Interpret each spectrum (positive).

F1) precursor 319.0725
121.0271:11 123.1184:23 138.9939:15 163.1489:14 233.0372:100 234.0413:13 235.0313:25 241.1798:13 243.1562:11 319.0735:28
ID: Tentatively Fenofibric acid, CC(C)(Oc1ccc(C(=O)c2ccc(Cl)cc2)cc1)C(=O)O (C17H15ClO4, [M+H]+). Likely class: Benzene and substituted derivatives. Retention 5.2 min.
Chance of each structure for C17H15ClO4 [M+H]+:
  Fenofibric acid, CC(C)(Oc1ccc(C(=O)c2ccc(Cl)cc2)cc1)C(=O)O: 61%
  2-[2-(4-chlorobenzoyl)phenoxy]-2-methylpropanoic acid, CC(C)(Oc1ccccc1C(=O)c1ccc(Cl)cc1)C(=O)O: 4%
  2-[4-(3-chlorobenzoyl)phenoxy]-2-methylpropanoic acid, CC(C)(Oc1ccc(C(=O)c2cccc(Cl)c2)cc1)C(=O)O: 3%
  none of these: 32%
Peak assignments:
  m/z 121.0271 C7H5O2+
  m/z 138.9939 C7H4ClO+
  m/z 233.0372 C13H10ClO2+ (loss of C4H6O2)
  m/z 235.0313 C16H8Cl+ (loss of CH8O4)
  m/z 319.0735 C17H16ClO4+ (precursor)

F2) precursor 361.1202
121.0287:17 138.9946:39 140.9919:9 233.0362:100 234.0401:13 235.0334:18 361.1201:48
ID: [M+H]+ of C20H21ClO4, probably Fenofibrate, CC(C)OC(=O)C(C)(C)Oc1ccc(C(=O)c2ccc(Cl)cc2)cc1. Likely class: Benzene and substituted derivatives. Retention 6.6 min.
Chance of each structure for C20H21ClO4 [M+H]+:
  Fenofibrate, CC(C)OC(=O)C(C)(C)Oc1ccc(C(=O)c2ccc(Cl)cc2)cc1: 86%
  propyl 2-[4-(4-chlorobenzoyl)phenoxy]-2-methylpropanoate, CCCOC(=O)C(C)(C)Oc1ccc(C(=O)c2ccc(Cl)cc2)cc1: 6%
  none of these: 8%
Peak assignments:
  m/z 121.0287 C7H5O2+
  m/z 138.9946 C7H4ClO+ from *C(=O)c1ccc(Cl)cc1
  m/z 233.0362 C13H10ClO2+ from *Oc1ccc(C(=O)c2ccc(Cl)cc2)cc1
  m/z 361.1201 C20H22ClO4+ (precursor)

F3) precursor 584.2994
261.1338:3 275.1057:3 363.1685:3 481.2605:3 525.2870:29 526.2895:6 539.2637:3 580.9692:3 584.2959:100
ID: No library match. Formula candidates: C29H47NO9P+, score 0.11. Retention 2.9 min.

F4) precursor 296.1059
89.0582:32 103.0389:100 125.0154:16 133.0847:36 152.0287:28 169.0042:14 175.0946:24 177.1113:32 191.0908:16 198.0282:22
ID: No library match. Formula candidates: C13H18N3O3S+, score 0.29. By mass alone: 103.0389 C4H7O3+. Retention 2.2 min.

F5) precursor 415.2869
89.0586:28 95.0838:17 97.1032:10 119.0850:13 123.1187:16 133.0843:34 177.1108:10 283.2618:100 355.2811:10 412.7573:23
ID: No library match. No confident formula. By mass alone: 119.0850 C9H11+, 89.0586 C4H9O2+. Retention 7.4 min.

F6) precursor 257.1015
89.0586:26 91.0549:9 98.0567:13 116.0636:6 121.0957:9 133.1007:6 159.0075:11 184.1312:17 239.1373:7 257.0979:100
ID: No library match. No confident formula. By mass alone: 91.0549 C7H7+, 89.0586 C4H9O2+. Retention 2.1 min.

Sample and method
Species: Homo sapiens
Mass spectrometer: maXis
Study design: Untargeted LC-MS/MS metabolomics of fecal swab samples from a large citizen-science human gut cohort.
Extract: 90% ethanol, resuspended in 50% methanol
Material: feces
Project: AmericanGut3K dataset
MassIVE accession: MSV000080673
